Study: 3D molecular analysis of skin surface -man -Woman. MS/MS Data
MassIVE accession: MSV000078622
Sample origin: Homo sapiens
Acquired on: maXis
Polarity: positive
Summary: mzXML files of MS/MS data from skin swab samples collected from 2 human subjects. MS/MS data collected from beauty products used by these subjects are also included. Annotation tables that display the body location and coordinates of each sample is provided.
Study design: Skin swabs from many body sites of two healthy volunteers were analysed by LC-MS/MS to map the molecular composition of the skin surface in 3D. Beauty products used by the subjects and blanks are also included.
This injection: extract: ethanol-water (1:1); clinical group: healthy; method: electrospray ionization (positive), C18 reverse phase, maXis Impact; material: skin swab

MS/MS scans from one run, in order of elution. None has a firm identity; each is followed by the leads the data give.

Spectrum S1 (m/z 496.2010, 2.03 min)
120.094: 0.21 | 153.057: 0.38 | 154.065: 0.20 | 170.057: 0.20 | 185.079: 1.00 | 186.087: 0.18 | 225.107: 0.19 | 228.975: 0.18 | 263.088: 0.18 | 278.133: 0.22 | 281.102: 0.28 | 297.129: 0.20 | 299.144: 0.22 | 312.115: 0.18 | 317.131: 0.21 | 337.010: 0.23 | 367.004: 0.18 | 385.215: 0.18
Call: Tentative composition C20H34NO13+.

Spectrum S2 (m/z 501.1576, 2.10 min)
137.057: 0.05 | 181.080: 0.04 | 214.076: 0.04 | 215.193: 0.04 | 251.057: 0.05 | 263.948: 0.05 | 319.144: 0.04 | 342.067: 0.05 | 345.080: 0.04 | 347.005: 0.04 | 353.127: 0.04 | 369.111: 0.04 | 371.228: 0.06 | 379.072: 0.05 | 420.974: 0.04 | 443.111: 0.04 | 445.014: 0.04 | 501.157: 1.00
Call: Tentative composition C20H30NaO13+. This ion alone may not settle the call.

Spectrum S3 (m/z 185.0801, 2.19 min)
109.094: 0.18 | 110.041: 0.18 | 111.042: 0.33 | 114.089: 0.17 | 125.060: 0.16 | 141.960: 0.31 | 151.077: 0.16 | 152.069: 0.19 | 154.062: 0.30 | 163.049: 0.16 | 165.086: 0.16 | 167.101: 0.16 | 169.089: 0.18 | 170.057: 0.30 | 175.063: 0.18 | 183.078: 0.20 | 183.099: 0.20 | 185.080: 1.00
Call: Ion formula C9H13O4+; adduct and structure open. This scan alone may not settle the call. Much of the strong signal is not assigned to this ion.

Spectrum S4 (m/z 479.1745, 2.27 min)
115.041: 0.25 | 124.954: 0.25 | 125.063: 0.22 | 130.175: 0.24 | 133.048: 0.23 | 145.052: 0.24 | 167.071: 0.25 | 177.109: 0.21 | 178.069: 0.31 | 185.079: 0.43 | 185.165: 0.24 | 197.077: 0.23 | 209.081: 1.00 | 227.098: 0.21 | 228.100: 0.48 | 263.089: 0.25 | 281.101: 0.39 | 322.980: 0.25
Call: Tentative composition C20H31O13+. This scan alone may not settle the call. Much of the strong signal is not assigned to this ion.

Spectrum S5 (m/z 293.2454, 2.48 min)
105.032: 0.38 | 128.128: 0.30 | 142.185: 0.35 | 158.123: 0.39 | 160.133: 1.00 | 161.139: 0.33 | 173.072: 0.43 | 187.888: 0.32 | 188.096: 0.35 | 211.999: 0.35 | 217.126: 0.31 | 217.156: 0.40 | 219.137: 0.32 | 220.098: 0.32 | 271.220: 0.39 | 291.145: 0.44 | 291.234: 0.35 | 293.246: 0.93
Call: [M+H]+ of C14H32N2O4; best candidate, uncertain: Edetol, CC(O)CN(CCN(CC(C)O)CC(C)O)CC(C)O. Much of the strong signal is not assigned to this ion.

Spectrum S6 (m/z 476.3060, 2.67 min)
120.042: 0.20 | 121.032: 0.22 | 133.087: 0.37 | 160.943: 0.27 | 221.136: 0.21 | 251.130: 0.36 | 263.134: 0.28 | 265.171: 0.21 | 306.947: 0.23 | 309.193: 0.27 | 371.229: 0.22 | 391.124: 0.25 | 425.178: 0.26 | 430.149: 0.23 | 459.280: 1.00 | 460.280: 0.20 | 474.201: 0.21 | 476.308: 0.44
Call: Tentative composition C20H46NO11+. This ion alone may not settle the call. Much of the strong signal is not assigned to this ion.

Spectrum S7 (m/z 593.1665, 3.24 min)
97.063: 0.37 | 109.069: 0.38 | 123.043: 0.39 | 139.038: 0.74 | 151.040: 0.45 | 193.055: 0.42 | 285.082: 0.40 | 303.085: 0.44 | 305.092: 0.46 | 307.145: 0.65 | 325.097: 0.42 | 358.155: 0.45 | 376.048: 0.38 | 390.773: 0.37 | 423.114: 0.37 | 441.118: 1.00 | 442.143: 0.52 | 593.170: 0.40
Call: Tentative composition C31H29O12+.

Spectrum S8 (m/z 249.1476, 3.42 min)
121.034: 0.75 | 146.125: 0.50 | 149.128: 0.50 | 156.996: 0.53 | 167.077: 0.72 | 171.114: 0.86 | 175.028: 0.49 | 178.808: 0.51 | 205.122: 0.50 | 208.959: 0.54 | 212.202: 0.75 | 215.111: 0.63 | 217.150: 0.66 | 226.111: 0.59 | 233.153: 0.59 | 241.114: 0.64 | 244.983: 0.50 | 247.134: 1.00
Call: Tentative composition C13H22NaO3+. This ion alone may not settle the call. Much of the strong signal is not assigned to this ion.

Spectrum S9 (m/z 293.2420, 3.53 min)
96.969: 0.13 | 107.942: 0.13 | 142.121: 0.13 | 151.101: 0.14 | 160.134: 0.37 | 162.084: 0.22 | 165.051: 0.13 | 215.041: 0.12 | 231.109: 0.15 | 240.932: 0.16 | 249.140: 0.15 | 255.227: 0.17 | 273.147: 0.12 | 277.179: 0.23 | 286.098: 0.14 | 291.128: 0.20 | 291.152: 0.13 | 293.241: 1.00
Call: [M+H]+ of C14H32N2O4; best candidate, uncertain: Edetol, CC(O)CN(CCN(CC(C)O)CC(C)O)CC(C)O.

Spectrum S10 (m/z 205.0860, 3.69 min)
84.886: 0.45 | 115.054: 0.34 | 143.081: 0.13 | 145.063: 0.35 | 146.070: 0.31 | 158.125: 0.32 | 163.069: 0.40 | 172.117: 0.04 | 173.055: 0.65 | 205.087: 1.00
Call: Tentative composition C12H13O3+. This scan alone may not settle the call. Much of the strong signal is not assigned to this ion.

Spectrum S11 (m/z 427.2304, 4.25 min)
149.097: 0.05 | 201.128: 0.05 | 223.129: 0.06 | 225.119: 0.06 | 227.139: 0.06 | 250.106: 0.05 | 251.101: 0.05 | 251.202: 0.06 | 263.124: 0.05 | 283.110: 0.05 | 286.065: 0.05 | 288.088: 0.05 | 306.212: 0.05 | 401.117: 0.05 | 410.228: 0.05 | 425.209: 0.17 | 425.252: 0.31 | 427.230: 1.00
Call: Ion formula C20H36NaO8+; adduct and structure open. This ion alone may not settle the call.

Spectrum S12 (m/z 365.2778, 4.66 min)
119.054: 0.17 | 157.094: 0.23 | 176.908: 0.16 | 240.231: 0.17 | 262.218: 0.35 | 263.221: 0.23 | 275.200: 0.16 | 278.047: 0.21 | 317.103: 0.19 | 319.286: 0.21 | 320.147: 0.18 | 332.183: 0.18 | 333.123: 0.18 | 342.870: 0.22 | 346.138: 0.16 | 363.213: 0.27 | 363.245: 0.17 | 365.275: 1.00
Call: [M+Na]+ of C19H38N2O3: Lauramidopropyl betaine, CCCCCCCCCCCC(=O)NCCC[N+](C)(C)CC(=O)[O-], or an isomer much like it.

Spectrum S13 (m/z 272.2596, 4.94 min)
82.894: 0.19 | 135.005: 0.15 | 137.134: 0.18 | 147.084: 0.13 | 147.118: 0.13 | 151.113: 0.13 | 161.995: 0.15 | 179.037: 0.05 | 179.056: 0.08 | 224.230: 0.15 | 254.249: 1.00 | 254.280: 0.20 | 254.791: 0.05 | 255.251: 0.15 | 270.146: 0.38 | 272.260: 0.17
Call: Tentative composition C16H34NO2+. This scan alone may not settle the call.

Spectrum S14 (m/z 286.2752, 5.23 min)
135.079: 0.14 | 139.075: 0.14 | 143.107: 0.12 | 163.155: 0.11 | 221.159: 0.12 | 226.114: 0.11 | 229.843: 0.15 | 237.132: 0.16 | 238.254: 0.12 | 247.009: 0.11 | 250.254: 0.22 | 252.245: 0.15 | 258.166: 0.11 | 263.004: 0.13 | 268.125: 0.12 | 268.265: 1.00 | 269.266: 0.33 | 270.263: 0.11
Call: Likely formula C17H35NO2 ([M+H]+, ion C17H36NO2+).

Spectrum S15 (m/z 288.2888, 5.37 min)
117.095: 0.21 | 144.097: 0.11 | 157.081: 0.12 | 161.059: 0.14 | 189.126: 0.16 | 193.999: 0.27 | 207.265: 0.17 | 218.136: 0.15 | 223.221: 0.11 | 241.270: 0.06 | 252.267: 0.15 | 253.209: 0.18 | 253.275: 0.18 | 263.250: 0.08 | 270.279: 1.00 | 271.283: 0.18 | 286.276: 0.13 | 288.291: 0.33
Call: Tentative composition C17H38NO2+.

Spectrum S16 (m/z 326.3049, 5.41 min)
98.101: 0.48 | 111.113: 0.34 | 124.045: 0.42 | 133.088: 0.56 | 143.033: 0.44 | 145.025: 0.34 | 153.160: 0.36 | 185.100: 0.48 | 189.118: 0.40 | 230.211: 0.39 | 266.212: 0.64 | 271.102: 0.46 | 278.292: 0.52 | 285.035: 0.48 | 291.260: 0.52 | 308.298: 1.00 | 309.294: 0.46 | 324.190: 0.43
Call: Tentative composition C20H40NO2+. Much of the strong signal is not assigned to this ion.

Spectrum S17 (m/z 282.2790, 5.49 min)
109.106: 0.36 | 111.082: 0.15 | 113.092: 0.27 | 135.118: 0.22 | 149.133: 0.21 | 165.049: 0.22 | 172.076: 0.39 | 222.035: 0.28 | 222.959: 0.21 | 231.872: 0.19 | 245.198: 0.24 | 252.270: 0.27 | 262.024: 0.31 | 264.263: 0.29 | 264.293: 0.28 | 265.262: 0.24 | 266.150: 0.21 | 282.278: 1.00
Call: Tentative composition C18H36NO+. This ion alone may not settle the call. Much of the strong signal is not assigned to this ion.

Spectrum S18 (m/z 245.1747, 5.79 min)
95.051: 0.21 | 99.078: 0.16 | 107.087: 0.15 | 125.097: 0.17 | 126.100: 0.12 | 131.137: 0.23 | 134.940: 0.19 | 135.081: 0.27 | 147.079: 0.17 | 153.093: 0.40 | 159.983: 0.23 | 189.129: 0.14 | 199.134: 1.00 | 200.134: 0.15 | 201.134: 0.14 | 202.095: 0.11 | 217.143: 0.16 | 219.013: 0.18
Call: Tentative composition C13H25O4+. Much of the strong signal is not assigned to this ion.

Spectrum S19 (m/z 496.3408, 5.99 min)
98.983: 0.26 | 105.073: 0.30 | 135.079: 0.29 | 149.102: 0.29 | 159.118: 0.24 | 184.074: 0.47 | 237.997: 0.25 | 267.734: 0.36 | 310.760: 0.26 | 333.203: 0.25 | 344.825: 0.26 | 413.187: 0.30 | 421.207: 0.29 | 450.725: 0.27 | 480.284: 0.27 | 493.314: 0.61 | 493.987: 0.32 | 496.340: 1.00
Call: Tentative composition C24H51NO7P+.

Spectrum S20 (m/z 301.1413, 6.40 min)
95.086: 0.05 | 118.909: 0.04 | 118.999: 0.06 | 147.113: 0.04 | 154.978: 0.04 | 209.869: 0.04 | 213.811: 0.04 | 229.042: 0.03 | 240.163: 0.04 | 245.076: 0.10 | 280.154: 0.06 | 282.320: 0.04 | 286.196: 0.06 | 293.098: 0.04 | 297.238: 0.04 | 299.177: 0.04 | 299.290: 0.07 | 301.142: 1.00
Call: Ion formula C16H22NaO4+; adduct and structure open. This ion alone may not settle the call.

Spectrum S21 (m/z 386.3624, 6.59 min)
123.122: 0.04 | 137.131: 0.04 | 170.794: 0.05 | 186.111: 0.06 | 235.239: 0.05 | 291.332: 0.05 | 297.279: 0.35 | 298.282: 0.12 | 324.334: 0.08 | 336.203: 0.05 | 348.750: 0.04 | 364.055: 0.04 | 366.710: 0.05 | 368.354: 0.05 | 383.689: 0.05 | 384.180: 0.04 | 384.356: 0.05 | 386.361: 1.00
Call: Tentative composition C23H48NO3+.

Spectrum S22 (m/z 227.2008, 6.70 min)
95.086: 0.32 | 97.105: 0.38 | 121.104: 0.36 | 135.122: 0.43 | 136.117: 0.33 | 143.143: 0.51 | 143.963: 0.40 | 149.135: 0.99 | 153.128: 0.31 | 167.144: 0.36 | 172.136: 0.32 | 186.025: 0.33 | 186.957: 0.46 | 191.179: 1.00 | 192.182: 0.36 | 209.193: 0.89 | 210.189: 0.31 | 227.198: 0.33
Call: Likely formula C14H26O2 ([M+H]+, ion C14H27O2+). Much of the strong signal is not assigned to this ion.

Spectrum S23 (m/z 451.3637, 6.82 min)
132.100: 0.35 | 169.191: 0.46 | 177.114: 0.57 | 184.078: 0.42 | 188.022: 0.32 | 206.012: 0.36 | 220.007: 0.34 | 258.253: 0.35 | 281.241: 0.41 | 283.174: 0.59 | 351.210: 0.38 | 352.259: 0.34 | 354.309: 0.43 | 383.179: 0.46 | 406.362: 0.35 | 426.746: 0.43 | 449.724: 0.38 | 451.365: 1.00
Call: Tentative composition C24H51O7+. This scan alone may not settle the call. Much of the strong signal is not assigned to this ion.

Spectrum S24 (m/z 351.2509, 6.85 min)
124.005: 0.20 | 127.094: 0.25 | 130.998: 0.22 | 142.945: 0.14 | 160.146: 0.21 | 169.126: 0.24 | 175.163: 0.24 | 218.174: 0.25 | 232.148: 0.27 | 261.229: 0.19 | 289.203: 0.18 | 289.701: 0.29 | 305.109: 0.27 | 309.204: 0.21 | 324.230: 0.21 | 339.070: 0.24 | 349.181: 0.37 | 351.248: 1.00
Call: Tentative composition C19H36NaO4+. This ion alone may not settle the call. Much of the strong signal is not assigned to this ion.

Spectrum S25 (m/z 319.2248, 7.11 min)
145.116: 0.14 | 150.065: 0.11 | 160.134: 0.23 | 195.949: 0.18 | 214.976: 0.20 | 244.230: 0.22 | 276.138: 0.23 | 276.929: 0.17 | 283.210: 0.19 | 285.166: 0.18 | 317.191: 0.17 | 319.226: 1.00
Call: Tentative composition C20H31O3+. This ion alone may not settle the call.
